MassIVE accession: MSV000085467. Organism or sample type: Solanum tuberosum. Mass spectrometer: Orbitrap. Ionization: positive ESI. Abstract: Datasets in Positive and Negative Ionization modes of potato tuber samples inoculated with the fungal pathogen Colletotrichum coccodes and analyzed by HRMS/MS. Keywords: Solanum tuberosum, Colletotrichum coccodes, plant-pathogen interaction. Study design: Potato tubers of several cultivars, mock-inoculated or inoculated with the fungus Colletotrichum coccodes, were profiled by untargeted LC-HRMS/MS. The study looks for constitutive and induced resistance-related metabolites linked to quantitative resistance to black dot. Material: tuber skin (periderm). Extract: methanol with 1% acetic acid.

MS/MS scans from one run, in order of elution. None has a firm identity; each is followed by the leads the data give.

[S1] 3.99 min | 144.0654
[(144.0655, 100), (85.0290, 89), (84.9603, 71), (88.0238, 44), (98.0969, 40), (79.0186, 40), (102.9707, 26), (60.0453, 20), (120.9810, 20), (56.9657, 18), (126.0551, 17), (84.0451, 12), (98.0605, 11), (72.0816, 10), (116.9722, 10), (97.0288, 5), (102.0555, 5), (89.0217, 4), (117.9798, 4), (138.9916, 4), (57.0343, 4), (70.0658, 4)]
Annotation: Best ion formula, uncertain: C6H10NO3+. Another ion of the same compound would help confirm this.

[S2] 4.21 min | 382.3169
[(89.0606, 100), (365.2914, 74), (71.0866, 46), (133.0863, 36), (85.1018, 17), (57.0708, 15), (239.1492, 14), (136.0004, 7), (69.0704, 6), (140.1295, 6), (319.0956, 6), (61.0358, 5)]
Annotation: Peaks explained: 365.2914 C19H41O6+, 133.0863 C6H13O3+, 89.0606 C4H9O2+, 85.1018 C6H13+, 71.0866 C5H11+, 57.0708 C4H9+. Tentatively 3,6,9,12,15-Pentaoxatetracosan-1-ol, CCCCCCCCCOCCOCCOCCOCCOCCO or a related isomer (C19H40O6, [M+NH4]+).
Structure candidates for C19H40O6 [M+NH4]+, most likely first: 3,6,9,12,15-Pentaoxatetracosan-1-ol, CCCCCCCCCOCCOCCOCCOCCOCCO 0.31; CC(C)CCCCCCOCCOCCOCCOCCOCCO 0.06; CCC(C)CCCCCOCCOCCOCCOCCOCCO 0.05; not listed 0.58

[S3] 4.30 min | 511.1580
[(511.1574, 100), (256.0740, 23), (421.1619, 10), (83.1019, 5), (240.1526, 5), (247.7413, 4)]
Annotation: Best ion formula, uncertain: C25H28NaO10+.

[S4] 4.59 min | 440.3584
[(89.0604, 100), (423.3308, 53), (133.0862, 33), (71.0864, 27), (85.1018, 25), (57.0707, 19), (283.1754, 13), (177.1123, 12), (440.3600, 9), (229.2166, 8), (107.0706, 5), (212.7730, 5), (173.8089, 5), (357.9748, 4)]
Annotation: Fragment formulas: 423.3308 C22H47O7+, 89.0604 C4H9O2+. Tentatively CCCCCCCCCCOCCOCCOCCOCCOCCOCCO or a related isomer (C22H46O7, [M+NH4]+).
Structure candidates for C22H46O7 [M+NH4]+, most likely first: CCCCCCCCCCOCCOCCOCCOCCOCCOCCO 0.63; CC(C)CCCCCCCOCCOCCOCCOCCOCCOCCO 0.06; not listed 0.31

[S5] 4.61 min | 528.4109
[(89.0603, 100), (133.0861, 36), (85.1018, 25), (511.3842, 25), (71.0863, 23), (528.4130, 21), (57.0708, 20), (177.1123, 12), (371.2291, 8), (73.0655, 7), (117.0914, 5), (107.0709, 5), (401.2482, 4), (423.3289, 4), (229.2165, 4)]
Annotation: Likely CCCCCCCCCCOCCOCCOCCOCCOCCOCCOCCOCCO or a close isomer (C26H54O9, [M+NH4]+).
Structure candidates for C26H54O9 [M+NH4]+, most likely first: CCCCCCCCCCOCCOCCOCCOCCOCCOCCOCCOCCO 0.71; not listed 0.29

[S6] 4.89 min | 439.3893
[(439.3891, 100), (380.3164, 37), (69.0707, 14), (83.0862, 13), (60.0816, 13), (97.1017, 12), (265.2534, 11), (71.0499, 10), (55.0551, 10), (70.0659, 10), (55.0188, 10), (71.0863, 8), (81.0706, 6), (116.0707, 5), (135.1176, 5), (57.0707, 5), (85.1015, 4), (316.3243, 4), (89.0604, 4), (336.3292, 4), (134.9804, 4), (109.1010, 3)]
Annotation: Composition C26H51N2O3+; not identified further. This scan alone may not settle the call.

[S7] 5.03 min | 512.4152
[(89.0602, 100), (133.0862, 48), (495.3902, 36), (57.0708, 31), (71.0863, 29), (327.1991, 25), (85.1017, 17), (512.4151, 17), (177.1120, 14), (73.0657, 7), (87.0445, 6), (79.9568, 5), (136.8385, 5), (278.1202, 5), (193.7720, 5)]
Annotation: Tentatively Dodecylheptaglycol, CCCCCCCCCCCCOCCOCCOCCOCCOCCOCCOCCO or a related isomer (C26H54O8, [M+NH4]+).
Structure candidates for C26H54O8 [M+NH4]+, most likely first: Dodecylheptaglycol, CCCCCCCCCCCCOCCOCCOCCOCCOCCOCCOCCO 0.52; not listed 0.48

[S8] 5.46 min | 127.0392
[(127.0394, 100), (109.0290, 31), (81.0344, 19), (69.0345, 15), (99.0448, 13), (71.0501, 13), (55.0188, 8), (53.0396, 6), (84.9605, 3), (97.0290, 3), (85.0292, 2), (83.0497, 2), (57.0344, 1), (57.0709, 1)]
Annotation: Composition C6H7O3+; not identified further. This scan alone may not settle the call.

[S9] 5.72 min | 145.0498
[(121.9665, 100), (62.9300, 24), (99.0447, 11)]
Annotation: Composition C6H9O4+; not identified further. Much of the strong signal is not assigned to this ion.

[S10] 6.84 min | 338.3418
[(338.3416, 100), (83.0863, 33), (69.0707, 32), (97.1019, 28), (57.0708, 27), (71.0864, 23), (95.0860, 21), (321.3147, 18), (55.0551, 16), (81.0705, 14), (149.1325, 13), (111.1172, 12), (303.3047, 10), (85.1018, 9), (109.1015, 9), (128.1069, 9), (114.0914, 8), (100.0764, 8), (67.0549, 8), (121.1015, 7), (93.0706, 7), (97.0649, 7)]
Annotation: A weak lead: FA 22:1 amide, C22H43NO, [M+H]+.

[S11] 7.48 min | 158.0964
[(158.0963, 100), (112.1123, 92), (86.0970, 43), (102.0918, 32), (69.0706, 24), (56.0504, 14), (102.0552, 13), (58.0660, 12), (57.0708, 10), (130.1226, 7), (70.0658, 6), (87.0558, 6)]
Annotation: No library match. No confident formula. Low-mass fragments fit 70.0658 C4H8N+, 69.0706 C5H9+.

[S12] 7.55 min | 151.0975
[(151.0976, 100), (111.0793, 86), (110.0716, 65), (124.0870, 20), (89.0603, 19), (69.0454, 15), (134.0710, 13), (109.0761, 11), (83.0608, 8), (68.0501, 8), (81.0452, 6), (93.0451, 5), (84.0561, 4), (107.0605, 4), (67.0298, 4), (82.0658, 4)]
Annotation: Best ion formula, uncertain: C7H11N4+. This scan alone may not settle the call.

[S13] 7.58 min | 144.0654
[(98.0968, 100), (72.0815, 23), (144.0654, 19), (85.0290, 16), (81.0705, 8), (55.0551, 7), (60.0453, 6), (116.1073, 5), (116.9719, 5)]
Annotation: Peaks explained: 85.0290 C4H5O2+, 72.0815 C4H10N+, 60.0453 C2H6NO+, 55.0551 C4H7+. Composition C6H10NO3+; not identified further. Much of the strong signal is not assigned to this ion.

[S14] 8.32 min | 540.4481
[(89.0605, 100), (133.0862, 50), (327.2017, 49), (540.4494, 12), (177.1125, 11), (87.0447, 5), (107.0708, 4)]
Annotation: Tentatively CCCCCCCCCCCCCCOCCOCCOCCOCCOCCOCCOCCO or a related isomer (C28H58O8, [M+NH4]+).
Structure candidates for C28H58O8 [M+NH4]+, most likely first: CCCCCCCCCCCCCCOCCOCCOCCOCCOCCOCCOCCO 0.61; not listed 0.39

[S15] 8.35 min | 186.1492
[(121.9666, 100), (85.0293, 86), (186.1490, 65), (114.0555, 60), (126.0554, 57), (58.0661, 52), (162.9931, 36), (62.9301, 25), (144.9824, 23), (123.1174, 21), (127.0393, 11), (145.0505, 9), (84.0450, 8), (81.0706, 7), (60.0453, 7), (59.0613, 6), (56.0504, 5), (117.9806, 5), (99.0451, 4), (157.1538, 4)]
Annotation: Best ion formula, uncertain: C10H20NO2+. The call may need more than this one scan.

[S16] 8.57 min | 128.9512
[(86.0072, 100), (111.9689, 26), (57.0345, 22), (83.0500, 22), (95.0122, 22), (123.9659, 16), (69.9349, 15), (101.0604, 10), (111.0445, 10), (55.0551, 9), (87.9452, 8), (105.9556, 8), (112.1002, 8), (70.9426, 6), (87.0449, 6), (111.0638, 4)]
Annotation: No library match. No confident formula.

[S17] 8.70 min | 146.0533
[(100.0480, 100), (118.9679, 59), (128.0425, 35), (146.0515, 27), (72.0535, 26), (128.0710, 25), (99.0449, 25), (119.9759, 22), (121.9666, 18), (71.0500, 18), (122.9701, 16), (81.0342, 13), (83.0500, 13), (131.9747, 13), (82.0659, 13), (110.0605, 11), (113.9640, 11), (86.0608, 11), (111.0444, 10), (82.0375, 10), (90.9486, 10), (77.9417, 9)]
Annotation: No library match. No confident formula. Mass differences fit H2O to 128.0425, CH2O2 to 100.0480, CH2O2 + H2O to 82.0375, C2H2O3 to 72.0535. Low-mass fragments fit 86.0608 C4H8NO+, 82.0659 C5H8N+.

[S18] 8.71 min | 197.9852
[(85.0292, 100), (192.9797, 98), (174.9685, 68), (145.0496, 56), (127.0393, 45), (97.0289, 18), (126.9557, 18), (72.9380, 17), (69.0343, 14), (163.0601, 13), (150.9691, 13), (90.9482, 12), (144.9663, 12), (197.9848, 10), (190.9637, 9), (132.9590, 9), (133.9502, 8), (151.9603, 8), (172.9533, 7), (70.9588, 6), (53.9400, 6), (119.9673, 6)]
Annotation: Reads as inorganic or metal-containing ion.

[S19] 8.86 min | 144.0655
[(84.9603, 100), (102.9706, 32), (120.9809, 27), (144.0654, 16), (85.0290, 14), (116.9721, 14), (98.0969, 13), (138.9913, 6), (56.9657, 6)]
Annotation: Composition C6H10NO3+; not identified further. Another ion of the same compound would help confirm this. Much of the strong signal is not assigned to this ion.
